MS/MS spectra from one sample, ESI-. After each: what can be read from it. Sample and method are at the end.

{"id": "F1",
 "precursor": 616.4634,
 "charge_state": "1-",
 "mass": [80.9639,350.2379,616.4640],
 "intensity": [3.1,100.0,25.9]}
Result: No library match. Candidate ion formulas, none certain: C34H66NO6S-, score 0.19. Eluted at 495 s.

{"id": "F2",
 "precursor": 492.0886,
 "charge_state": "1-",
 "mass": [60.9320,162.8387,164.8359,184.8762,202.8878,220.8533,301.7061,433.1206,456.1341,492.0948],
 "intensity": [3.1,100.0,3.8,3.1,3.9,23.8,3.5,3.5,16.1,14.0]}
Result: Likely inorganic or metal-containing ion. Eluted at 319 s.

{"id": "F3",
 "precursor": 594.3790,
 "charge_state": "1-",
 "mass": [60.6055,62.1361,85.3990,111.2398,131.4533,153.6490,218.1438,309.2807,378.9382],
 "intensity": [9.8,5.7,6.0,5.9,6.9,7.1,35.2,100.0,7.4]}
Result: Likely the lipid LPC 20:1 (C28H56NO7P, [M+HCOO]-). Eluted at 266 s.

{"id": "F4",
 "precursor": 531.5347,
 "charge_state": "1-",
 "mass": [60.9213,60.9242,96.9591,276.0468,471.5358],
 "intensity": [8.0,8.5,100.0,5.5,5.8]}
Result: Likely inorganic or metal-containing ion. The spectrum may be mixed. Eluted at 74 s.

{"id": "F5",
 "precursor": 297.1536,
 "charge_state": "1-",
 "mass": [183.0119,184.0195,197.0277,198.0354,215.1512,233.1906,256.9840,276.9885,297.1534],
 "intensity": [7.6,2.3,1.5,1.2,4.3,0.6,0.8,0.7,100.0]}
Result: Ion formula C16H25O3S-; adduct and structure open. This scan alone may not settle the call. Eluted at 101 s.

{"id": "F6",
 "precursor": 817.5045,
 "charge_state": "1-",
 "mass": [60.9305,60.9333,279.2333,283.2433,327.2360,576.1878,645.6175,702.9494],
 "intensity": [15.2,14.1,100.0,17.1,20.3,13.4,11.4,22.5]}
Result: Ion formula C46H74O10P-; adduct and structure open. This scan alone may not settle the call. Eluted at 463 s.

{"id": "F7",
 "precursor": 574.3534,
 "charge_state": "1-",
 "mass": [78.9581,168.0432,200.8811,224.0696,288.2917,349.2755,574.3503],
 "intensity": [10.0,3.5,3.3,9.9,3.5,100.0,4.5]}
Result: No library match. Candidate ion formulas, none certain: C36H48NO5-, score 0.53. Top candidate: [M-H]- of C36H49NO5. Eluted at 222 s.

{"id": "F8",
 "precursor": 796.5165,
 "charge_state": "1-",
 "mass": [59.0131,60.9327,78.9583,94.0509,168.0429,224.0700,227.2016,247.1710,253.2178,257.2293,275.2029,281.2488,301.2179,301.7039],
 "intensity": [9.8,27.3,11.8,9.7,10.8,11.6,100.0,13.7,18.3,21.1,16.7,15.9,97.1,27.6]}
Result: Ion formula probably C43H75NO10P-. Class: Glycerophospholipids. This scan alone may not settle the call. Eluted at 498 s.

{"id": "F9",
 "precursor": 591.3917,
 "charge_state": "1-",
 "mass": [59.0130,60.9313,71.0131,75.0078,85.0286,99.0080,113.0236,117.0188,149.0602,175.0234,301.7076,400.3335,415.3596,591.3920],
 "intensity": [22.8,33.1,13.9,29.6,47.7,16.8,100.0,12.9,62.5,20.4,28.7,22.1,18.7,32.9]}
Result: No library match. Candidate ion formulas, none certain: C35H51N4O4-, score 0.20. Precursor loses C6H8O6 to 415.3596. Eluted at 415 s.

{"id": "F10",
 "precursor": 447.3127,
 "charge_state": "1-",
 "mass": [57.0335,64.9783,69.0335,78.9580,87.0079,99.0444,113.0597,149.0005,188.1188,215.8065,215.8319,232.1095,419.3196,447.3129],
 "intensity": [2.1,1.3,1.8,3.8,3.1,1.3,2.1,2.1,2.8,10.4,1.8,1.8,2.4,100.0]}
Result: Ion formula probably C27H43O5-. This ion alone may not settle the call. The spectrum may be mixed. Eluted at 85 s.

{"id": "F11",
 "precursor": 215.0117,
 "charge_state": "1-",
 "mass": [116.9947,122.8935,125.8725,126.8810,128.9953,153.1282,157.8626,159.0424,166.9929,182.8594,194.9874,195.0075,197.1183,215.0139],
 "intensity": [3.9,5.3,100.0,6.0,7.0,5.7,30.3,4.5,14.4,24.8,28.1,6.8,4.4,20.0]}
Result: Likely inorganic or metal-containing ion. The spectrum may be mixed. Eluted at 425 s.

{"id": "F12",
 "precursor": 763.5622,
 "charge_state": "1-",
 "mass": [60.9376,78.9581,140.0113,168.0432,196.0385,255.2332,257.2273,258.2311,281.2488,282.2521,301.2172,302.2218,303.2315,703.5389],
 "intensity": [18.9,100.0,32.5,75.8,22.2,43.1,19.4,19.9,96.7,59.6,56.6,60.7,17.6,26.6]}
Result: Ion formula probably C40H80N2O9P-. The spectrum may be mixed. Eluted at 579 s.

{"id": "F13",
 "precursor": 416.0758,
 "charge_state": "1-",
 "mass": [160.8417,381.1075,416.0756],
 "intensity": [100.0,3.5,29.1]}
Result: Likely inorganic or metal-containing ion. Eluted at 356 s.

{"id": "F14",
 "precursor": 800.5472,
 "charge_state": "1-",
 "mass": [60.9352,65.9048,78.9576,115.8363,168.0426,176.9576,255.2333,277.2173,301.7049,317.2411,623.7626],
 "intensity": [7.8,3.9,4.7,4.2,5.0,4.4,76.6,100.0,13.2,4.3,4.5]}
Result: Ion formula C43H79NO10P-; adduct and structure open. This scan alone may not settle the call. Eluted at 566 s.

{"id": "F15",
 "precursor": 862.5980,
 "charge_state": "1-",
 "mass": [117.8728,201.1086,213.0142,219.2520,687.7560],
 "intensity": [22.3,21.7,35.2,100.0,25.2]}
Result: Ion formula probably C49H85NO9P-. The spectrum may be mixed. Eluted at 83 s.

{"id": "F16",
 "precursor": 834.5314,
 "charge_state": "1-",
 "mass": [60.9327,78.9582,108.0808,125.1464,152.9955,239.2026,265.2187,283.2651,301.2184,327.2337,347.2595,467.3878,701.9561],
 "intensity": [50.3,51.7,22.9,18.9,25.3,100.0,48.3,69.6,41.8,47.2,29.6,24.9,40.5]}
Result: Ion formula probably C46H77NO10P-. This scan alone may not settle the call. Eluted at 496 s.

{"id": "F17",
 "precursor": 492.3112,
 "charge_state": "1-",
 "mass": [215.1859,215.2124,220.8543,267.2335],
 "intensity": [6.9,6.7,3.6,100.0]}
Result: C24H47NO7P-; most likely C24H48NO7P as [M-H]-. No structure assigned. Eluted at 166 s.
Possible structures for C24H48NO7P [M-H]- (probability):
0.10 CCCCCCCC=CCCCCCCCC(=O)OCC(O)COP(=O)(O)OCCN(C)C (in silico)
0.05 CCCCCCC1CC1CCCCCCCC(=O)OCC(O)COP(=O)(O)OCCN(C)C (in silico)
0.85 not listed

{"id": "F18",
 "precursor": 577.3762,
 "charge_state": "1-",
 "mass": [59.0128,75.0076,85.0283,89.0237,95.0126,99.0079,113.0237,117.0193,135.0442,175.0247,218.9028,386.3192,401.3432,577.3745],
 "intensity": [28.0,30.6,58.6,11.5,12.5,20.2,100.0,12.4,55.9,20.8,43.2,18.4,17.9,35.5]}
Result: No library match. Candidate ion formulas, none certain: C34H49N4O4-, score 0.08. Eluted at 390 s.

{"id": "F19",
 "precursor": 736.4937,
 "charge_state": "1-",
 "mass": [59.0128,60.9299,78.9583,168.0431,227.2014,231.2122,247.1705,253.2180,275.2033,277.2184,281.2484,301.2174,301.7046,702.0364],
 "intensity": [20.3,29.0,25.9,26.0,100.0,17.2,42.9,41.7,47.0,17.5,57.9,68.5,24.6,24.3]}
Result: Ion formula probably C41H71NO8P-. Eluted at 501 s.

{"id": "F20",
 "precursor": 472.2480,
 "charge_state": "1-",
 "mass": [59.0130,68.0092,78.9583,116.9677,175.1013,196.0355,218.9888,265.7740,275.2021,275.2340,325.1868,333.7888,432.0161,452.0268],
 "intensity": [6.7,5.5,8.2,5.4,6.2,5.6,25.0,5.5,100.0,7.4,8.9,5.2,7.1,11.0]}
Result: Likely the lipid LPE 18:4 (C23H40NO7P, [M-H]-). Eluted at 117 s.

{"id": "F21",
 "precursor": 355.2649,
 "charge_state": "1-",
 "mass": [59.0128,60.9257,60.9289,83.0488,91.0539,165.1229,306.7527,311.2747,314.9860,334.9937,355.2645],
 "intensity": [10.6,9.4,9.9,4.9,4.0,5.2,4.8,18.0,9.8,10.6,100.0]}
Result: Tentatively the lipid FA 24:6 (C24H36O2, [M-H]-). Eluted at 315 s.

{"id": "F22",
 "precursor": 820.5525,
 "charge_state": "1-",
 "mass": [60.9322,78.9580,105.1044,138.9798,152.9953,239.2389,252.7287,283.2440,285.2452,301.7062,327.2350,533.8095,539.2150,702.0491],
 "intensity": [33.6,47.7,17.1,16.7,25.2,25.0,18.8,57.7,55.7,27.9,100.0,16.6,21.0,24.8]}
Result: Ion formula probably C46H79NO9P-. This scan alone may not settle the call. Eluted at 541 s.

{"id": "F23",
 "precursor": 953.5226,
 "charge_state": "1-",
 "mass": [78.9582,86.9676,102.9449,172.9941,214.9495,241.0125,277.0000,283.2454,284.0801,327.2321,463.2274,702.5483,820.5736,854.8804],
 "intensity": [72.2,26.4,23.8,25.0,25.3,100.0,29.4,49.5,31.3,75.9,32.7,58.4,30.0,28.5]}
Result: Ion formula probably C53H78O13P-. This scan alone may not settle the call. Eluted at 461 s.

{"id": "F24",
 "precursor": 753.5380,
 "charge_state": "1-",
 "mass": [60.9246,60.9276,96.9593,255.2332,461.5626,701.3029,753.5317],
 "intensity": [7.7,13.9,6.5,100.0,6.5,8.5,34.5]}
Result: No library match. Candidate ion formulas, none certain: C39H77O13-, score 0.28. Eluted at 422 s.

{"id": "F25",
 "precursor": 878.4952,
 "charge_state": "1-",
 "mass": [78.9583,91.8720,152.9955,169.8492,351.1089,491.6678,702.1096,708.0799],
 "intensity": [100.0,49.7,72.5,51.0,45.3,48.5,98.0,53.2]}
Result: Ion formula probably C47H74O13P-. The selected precursor is its M+1 isotope peak. Eluted at 419 s.

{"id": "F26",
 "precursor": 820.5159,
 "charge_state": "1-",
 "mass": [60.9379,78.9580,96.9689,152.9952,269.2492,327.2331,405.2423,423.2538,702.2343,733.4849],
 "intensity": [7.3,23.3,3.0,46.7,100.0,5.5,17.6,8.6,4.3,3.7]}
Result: Ion formula probably C45H75NO10P-. This ion alone may not settle the call. Eluted at 578 s.

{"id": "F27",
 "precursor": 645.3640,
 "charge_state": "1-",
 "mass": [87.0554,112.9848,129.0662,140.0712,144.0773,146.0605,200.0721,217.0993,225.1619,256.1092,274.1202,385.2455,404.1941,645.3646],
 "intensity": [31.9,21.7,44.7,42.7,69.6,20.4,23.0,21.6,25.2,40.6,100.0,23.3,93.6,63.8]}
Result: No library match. Formula: undetermined. Eluted at 75 s.

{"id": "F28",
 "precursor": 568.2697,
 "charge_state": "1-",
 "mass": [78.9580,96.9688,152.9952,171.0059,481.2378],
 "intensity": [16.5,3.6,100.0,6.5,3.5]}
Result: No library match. Candidate ion formulas, none certain: C27H42N3O8S-, score 0.17. Eluted at 133 s.

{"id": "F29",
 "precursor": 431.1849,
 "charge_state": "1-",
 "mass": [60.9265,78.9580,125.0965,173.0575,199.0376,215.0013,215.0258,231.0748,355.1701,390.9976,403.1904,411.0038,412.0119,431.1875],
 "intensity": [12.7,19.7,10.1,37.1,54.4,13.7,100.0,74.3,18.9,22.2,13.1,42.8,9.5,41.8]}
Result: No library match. Formula: undetermined. Precursor loses CO to 403.1904. By mass alone: 173.0575 C6H9N2O4-. Eluted at 103 s.

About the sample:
Sample origin: Danio rerio
MS platform: Thermo Q Exactive HF-X Orbitrap
Study design: Lipidomics of skeletal muscle from zebrafish lacking Tango2, a gene mutated in human episodic rhabdomyolysis, compared with wild-type siblings. The study asks how Tango2 deficiency alters glycerolipid composition at the basal state.
Material: muscle
Genotype: tango2 mutant
Time: 4 weeks
Method: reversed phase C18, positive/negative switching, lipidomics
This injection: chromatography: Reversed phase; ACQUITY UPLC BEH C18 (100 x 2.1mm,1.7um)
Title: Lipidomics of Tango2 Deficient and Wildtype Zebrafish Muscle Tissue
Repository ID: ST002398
